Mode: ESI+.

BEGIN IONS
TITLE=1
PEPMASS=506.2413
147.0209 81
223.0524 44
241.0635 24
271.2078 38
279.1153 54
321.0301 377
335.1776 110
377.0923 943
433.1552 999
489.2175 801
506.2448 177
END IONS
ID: Ion C23H42NO7P2+, likely [M+NH4]+ of C23H38O7P2; structure open. Confidence 0.81. Elutes at 130 s.
Peak formulas, by exact mass: 147.0209: C5H8O3P+ | 223.0524: C11H12O3P+ | 279.1153: C15H20O3P+ | 321.0301: C11H15O7P2+ loss of C12H27N | 377.0923: C15H23O7P2+ loss of C8H19N | 433.1552: C19H31O7P2+ loss of C4H11N | 489.2175: C23H39O7P2+ loss of NH3 | 506.2448: precursor
Possible structures for C23H38O7P2 [M+NH4]+ (probability): CC(C)(C)c1cc(C(C)(C)C)c(OP2OCC3(CO2)COP(=O)(O)OC3)c(C(C)(C)C)c1 (in silico): 0.18 | something else: 0.82

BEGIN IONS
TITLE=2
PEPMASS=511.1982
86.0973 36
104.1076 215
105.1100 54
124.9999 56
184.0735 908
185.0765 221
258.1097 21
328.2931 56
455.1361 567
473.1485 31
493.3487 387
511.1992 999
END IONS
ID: Precursor loses C4H8 to 455.1361. By mass alone: 104.1076 C5H14NO+. Commonly read as 104.1076 (choline), though other structures fit. Elutes at 131 s.

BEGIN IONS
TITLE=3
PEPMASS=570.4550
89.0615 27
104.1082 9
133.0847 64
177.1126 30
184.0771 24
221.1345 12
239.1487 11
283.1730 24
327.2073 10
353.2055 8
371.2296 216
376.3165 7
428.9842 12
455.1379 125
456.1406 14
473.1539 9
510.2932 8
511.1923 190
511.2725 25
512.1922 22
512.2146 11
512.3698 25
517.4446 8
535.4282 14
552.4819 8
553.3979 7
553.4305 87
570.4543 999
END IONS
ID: Ion formula probably C29H64NO9+. Elutes at 131 s.

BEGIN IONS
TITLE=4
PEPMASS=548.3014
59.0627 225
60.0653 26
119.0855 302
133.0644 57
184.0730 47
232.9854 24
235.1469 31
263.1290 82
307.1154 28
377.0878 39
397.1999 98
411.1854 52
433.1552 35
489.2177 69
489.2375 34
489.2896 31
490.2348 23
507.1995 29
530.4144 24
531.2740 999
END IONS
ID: Ion C33H42NO6+, likely [M+NH4]+ of C33H38O6; structure open. Confidence 0.86. Elutes at 137 s.
Peak formulas, by exact mass: 119.0855: C9H11+ | 133.0644: C9H9O+ | 263.1290: C15H19O4+ | 397.1999: C24H29O5+ loss of C9H13NO | 531.2740: C33H39O6+ loss of NH3

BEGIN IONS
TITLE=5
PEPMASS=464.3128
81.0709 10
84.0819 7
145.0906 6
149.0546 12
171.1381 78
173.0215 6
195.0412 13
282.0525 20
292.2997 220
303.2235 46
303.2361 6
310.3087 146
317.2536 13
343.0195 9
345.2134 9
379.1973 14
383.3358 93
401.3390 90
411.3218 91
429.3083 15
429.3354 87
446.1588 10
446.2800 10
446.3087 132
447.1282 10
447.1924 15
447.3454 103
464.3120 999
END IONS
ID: Ion formula probably C23H47NO6P+. A better scan would help confirm this. Elutes at 138 s.

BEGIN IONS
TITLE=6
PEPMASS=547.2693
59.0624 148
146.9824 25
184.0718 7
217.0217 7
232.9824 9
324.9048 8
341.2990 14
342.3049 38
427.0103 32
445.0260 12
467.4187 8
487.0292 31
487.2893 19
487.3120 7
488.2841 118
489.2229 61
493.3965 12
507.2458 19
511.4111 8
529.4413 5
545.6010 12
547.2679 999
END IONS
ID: Ion formula probably C25H45N2O7P2+. Another ion of the same compound would help confirm this. Elutes at 138 s.

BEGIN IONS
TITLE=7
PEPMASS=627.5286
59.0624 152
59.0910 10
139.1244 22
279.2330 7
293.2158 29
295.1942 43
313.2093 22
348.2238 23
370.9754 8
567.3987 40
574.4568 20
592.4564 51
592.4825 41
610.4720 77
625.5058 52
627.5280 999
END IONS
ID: Ion formula probably C36H71N2O6+. Another ion of the same compound would help confirm this. Elutes at 139 s.

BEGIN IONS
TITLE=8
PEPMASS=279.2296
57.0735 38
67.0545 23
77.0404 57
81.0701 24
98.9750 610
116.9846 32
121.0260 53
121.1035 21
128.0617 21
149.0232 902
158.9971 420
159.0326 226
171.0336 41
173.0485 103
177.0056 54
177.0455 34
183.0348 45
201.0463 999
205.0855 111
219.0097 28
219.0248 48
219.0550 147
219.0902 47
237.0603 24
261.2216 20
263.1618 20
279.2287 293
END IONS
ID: Ion formula probably C16H32NaO2+. Another ion of the same compound would help confirm this. Some main peaks are unassigned, so the spectrum may be mixed. Elutes at 140 s.

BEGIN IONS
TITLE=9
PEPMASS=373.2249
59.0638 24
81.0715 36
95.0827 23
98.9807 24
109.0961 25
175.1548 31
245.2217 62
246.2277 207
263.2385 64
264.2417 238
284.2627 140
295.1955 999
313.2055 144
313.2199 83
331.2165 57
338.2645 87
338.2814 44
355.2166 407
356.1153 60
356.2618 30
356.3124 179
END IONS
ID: Precursor loses H2O to 355.2166, C2H4O2 to 313.2055. Elutes at 140 s.

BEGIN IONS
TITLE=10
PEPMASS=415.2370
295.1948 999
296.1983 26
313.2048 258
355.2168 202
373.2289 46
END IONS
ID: Ranked ion formulas (unconfirmed): C18H41O6P2+ (score 0.26, explains 88%). Precursor loses C2H4O2 to 355.2168. Elutes at 140 s.

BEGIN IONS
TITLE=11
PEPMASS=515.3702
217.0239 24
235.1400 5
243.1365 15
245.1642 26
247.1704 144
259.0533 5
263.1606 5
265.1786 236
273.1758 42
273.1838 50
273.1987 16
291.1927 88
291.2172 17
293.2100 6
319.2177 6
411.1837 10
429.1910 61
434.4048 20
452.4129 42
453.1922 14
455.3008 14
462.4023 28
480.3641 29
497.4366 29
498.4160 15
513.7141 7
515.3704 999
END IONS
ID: Ion formula probably C30H52NaO5+. A better scan would help confirm this. Confidence 0.73. Elutes at 141 s.
Peak formulas, by exact mass: 243.1365: C14H20NaO2+ | 247.1704: C16H23O2+ | 291.1927: C16H28NaO3+ | 291.2172: C15H31O5+ | 515.3704: precursor

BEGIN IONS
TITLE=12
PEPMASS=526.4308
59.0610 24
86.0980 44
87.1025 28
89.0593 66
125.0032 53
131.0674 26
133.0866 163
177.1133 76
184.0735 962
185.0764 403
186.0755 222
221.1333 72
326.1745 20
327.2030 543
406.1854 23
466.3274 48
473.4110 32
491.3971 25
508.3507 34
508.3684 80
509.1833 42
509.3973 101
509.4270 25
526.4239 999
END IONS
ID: By mass alone: 133.0866 C6H13O3+, 89.0593 C4H9O2+. Commonly read as 133.0866 (polyethylene glycol unit), though other structures fit. Elutes at 141 s.

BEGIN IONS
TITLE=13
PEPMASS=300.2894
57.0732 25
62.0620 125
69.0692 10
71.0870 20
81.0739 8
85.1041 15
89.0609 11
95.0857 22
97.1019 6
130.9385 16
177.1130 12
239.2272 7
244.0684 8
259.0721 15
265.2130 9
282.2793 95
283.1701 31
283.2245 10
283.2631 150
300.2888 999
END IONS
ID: [M+H]+ of C18H37NO2; a weak lead is Palmitoylethanolamide, CCCCCCCCCCCCCCCC(=O)NCCO or something close to it. Confidence 0.60. Elutes at 143 s.
Peak formulas, by exact mass: 69.0692: C5H9+ | 95.0857: C7H11+ | 282.2793: C18H36NO+ loss of H2O | 283.2631: C18H35O2+ loss of NH3 | 300.2888: precursor
Possible structures for C18H37NO2 [M+H]+ (probability): Palmitoylethanolamide, CCCCCCCCCCCCCCCC(=O)NCCO: 0.60 | something else: 0.40

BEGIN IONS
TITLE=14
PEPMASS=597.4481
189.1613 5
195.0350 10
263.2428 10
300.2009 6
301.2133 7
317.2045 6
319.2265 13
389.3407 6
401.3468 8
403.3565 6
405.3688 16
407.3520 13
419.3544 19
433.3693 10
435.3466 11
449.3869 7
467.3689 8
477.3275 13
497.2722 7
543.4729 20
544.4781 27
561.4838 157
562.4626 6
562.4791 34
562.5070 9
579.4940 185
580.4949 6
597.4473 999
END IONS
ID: Ion formula probably C36H62NaO5+. Another ion of the same compound would help confirm this. Elutes at 144 s.

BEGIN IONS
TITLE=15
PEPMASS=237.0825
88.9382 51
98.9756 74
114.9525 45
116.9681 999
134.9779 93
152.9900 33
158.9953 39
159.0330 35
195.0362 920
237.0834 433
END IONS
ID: Likely calcium adduct ion: CaC8H21O3S+. Confidence 0.93. Elutes at 145 s.

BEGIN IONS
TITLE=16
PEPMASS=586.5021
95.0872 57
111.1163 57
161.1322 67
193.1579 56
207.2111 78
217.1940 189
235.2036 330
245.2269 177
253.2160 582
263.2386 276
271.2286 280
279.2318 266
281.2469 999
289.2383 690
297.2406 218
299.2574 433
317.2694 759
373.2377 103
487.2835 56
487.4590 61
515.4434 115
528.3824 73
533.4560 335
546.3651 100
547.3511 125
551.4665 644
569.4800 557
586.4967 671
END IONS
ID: Ranked ion formulas (unconfirmed): C34H68NO6+ (score 0.78, explains 82%). Top candidate: [M+NH4]+ of C34H64O6. Assuming C34H68NO6+: fragments: 569.4800 C34H65O6+, 551.4665 C34H63O5+, 533.4560 C34H61O4+, 515.4434 C34H59O3+, 317.2694 C18H37O4+, 299.2574 C18H35O3+, 289.2383 C16H33O4+, 281.2469 C18H33O2+, 279.2318 C18H31O2+, 271.2286 C16H31O3+, 263.2386 C18H31O+, 253.2160 C16H29O2+, 245.2269 C18H29+, 217.1940 C16H25+, 207.2111 C15H27+, 193.1579 C13H21O+, 161.1322 C12H17+, 111.1163 C8H15+. Precursor loses H2O + NH3 to 551.4665. Elutes at 146 s.

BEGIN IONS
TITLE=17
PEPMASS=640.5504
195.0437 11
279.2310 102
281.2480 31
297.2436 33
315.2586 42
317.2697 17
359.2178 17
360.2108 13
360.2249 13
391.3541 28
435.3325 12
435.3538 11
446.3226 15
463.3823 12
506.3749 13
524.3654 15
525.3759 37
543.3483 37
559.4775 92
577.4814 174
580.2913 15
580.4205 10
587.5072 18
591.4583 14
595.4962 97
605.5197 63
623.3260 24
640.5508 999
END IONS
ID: Ion formula probably C38H74NO6+. Elutes at 147 s.
Peak formulas, by exact mass: 279.2310: C18H31O2+ | 281.2480: C18H33O2+ | 297.2436: C18H33O3+ | 317.2697: C18H37O4+ | 577.4814: C36H65O5+ loss of C2H9NO | 587.5072: C38H67O4+ loss of 2 H2O + NH3 | 595.4962: C36H67O6+ loss of C2H7N | 640.5508: precursor

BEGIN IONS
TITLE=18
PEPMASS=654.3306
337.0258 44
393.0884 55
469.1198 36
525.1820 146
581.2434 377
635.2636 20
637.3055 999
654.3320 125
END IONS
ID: [M+NH4]+ of C33H50O8P2; best candidate, uncertain: CC(C)(C)c1ccc(OP2(=O)OCC3(CO2)COP(=O)(Oc2ccc(C(C)(C)C)cc2C(C)(C)C)OC3)c(C(C)(C)C)c1. Confidence 0.63. Elutes at 162 s.
Peak formulas, by exact mass: 393.0884: C15H23O8P2+ | 525.1820: C25H35O8P2+ loss of C8H19N | 581.2434: C29H43O8P2+ loss of C4H11N | 637.3055: C33H51O8P2+ loss of NH3 | 654.3320: precursor
Possible structures for C33H50O8P2 [M+NH4]+ (probability): CC(C)(C)c1ccc(OP2(=O)OCC3(CO2)COP(=O)(Oc2ccc(C(C)(C)C)cc2C(C)(C)C)OC3)c(C(C)(C)C)c1: 0.63 | something else: 0.37

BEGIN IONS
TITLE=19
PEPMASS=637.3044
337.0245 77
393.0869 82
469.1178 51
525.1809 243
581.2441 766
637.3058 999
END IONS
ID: Ion formula probably C33H51O8P2+. Another ion of the same compound would help confirm this. Confidence 0.76. Elutes at 163 s.
Peak formulas, by exact mass: 393.0869: C15H23O8P2+ | 469.1178: C21H27O8P2+ loss of C12H24 | 525.1809: C25H35O8P2+ loss of C8H16 | 581.2441: C29H43O8P2+ loss of C4H8 | 637.3058: precursor

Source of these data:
Sample origin: Homo sapiens
Clinical group: bipolar disorder (type I)
Material: fasted plasma
Method: positive mode QTOF
Study: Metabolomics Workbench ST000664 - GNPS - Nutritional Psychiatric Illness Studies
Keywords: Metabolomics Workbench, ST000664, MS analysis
